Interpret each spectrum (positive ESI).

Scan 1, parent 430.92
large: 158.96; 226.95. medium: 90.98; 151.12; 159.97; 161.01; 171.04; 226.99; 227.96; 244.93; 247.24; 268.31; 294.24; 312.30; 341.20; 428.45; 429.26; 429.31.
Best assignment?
Reads as inorganic or metal-containing ion. A better scan would help confirm this. Confidence 0.78. Retention time: 10.9 min.

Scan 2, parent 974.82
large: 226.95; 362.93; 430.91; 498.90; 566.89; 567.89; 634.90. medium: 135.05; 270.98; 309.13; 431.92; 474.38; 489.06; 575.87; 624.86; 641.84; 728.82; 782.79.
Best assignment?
Tentative composition C63H108NO6+. Retention time: 10.8 min.

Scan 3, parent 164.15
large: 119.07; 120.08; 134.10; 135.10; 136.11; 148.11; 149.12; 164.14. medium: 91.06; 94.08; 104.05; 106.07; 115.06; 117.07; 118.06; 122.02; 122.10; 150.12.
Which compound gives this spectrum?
Likely formula C11H17N ([M+H]+, ion C11H18N+). Confidence 0.76. Retention time: 10.3 min.

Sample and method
Sample origin: Acropora yongei
Mass spectrometer: maXis
This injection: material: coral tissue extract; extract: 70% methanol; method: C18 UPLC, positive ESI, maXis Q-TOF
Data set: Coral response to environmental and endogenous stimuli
Tags: coral, bleaching, growth, ontogeny
MassIVE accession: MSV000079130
